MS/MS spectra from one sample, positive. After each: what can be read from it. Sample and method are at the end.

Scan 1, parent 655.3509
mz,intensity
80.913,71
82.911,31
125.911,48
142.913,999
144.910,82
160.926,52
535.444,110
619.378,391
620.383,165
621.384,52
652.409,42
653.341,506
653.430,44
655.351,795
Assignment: Ion formula probably C34H58Cl2NaO6+. RT 585 s.

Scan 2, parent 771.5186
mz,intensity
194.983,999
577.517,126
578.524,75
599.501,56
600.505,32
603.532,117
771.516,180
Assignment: Ion formula probably C40H77NaO10P+. RT 487 s.

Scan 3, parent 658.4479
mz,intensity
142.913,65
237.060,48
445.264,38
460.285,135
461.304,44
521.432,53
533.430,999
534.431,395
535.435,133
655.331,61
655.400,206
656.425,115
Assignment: Candidate ion formulas, none certain: C35H65NO8P+ (79% of fragment height). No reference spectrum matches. RT 566 s.

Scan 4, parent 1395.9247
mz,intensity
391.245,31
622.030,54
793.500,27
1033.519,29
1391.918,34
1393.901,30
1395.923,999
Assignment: Ion formula probably C74H132NaO22+. This ion alone may not settle the call. RT 458 s.

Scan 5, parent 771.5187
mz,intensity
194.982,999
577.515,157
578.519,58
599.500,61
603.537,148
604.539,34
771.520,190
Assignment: Ion formula probably C40H77NaO10P+. RT 486 s.

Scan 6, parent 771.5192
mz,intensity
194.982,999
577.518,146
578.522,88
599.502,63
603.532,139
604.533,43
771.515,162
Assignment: Ion formula probably C40H77NaO10P+. RT 488 s.

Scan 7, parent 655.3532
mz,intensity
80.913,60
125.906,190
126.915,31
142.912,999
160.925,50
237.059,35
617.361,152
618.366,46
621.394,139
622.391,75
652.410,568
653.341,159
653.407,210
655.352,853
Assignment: Ion formula probably C34H58Cl2NaO6+. A better scan would help confirm this. Much of the strong signal is not assigned to this ion. RT 614 s.

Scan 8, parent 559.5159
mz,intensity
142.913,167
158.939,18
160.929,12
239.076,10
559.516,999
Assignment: Likely inorganic or metal-containing ion. A better scan would help confirm this. (p = 0.75). RT 621 s.

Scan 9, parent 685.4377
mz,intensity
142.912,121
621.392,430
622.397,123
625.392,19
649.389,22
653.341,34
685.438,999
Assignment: The ion is C42H63NaO4P+. This ion alone may not settle the call. RT 604 s.

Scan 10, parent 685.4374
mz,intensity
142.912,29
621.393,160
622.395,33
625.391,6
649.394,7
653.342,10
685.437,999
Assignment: The ion is C42H63NaO4P+. This ion alone may not settle the call. RT 606 s.

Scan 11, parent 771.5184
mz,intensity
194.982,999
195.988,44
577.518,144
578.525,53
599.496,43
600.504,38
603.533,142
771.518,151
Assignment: Ion formula probably C40H77NaO10P+. RT 450 s.

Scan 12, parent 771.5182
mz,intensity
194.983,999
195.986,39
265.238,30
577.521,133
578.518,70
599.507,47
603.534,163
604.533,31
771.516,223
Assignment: Ion formula probably C40H77NaO10P+. RT 448 s.

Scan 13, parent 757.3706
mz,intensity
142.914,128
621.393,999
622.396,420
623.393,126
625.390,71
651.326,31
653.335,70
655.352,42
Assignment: No confident formula. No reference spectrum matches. RT 595 s.

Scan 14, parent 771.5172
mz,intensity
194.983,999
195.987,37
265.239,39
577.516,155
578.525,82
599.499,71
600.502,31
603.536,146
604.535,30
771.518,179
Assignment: Ion formula probably C40H77NaO10P+. RT 445 s.

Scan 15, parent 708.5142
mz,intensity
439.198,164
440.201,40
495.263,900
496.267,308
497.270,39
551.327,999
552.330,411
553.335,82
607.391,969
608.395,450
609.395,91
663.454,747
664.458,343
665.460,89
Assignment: Precursor loses C2H7N to 663.454. Candidate ion formulas, none certain: C37H75NO9P+ (93% of fragment height). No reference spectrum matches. RT 608 s.

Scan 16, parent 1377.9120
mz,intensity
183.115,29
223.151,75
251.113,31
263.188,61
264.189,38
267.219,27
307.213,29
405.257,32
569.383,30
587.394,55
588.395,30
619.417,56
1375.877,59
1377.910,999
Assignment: Ion formula probably C74H130NaO21+. This ion alone may not settle the call. RT 443 s.

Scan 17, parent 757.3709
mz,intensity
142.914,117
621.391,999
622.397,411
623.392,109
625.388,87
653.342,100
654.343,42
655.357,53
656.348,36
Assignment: No confident formula. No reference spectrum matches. RT 599 s.

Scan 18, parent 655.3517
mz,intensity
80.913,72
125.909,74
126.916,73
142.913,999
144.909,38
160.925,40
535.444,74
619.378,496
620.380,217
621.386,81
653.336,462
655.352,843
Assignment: Ion formula probably C34H58Cl2NaO6+. RT 587 s.

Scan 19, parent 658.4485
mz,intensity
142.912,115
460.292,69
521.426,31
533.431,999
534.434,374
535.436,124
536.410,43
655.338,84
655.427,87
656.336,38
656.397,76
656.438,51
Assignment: Candidate ion formulas, none certain: C35H65NO8P+ (67% of fragment height). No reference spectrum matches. RT 568 s.

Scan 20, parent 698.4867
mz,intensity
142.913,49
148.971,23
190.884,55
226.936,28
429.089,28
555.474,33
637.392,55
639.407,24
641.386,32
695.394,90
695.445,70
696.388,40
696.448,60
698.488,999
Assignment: Precursor loses C3H9N to 639.407. No confident formula. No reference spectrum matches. RT 548 s.

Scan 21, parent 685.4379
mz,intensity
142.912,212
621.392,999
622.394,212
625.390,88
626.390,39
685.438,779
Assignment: The ion is C42H63NaO4P+. This ion alone may not settle the call. RT 611 s.

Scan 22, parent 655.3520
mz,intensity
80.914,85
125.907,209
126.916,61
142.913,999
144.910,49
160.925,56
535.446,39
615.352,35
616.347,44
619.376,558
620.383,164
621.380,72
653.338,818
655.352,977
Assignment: Ion formula probably C34H58Cl2NaO6+. RT 588 s.

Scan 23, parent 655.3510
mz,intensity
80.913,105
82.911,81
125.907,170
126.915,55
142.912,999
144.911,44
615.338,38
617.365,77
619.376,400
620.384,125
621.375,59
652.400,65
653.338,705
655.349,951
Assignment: Ion formula probably C34H58Cl2NaO6+. RT 590 s.

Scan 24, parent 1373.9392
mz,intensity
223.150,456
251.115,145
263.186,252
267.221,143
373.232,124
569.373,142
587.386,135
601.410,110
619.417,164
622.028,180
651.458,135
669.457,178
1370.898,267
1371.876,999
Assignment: Ion formula probably C74H133O22+. Much of the strong signal is not assigned to this ion. RT 452 s.

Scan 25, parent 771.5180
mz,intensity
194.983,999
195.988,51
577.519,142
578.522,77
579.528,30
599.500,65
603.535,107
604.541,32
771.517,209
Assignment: Ion formula probably C40H77NaO10P+. RT 447 s.

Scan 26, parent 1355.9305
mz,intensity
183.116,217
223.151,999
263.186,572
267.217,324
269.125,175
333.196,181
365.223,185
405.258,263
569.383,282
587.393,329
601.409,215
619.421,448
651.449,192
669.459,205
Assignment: [M+H-H2O]+ of C74H132O22; probably Symplocolide A, COC1CC(O)CC(=O)OC(C(C)C(O)C(C)CCC2CC(OC)CC(C)O2)C(C)C(O)CC(O)C(C)C(OC)CC2CC=CC(CC(OC)CC(O)CC(=O)OC(C(C)C(O)C(C)CCC3CC(OC)CC(C)O3)C(C)C(O)CC(O)C(C)C(OC)CC3CC=CC(C1)O3)O2 or a near isomer. Much of the strong signal is not assigned to this ion. RT 427 s.

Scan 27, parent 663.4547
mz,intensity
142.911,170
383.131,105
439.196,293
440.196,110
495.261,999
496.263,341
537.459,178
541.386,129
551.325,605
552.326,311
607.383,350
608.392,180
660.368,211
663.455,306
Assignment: Likely Tris(2,4-di-tert-butylphenyl)phosphate, CC(C)(C)c1ccc(OP(=O)(Oc2ccc(C(C)(C)C)cc2C(C)(C)C)Oc2ccc(C(C)(C)C)cc2C(C)(C)C)c(C(C)(C)C)c1 (C42H63O4P, [M+H]+). RT 610 s.

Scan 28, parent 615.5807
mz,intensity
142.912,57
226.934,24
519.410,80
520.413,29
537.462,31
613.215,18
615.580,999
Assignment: Likely inorganic or metal-containing ion. A better scan would help confirm this. (p = 0.77). RT 555 s.

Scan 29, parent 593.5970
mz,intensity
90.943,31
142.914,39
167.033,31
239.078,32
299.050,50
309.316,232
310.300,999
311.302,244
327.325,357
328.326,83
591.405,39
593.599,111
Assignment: Candidate ion formulas, none certain: C38H77N2O2+ (64% of fragment height). If right, neutral C38H76N2O2, [M+H]+. If C38H77N2O2+: assigned ions: 327.325 C21H43O2+, 309.316 C21H41O+. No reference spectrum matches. RT 554 s.

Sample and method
Organism: Cyanobacteria
Mass spectrometer: maXis
Study design: Cyanobacteria crude extracts and solid-phase extraction (SPE) fractions were analysed by LC-MS/MS for molecular networking. The runs include extracts, fractions, pooled QC and methanol blanks, with no designed comparison between conditions.
Method: C18 reversed phase, ESI, maXis Q-TOF
Study: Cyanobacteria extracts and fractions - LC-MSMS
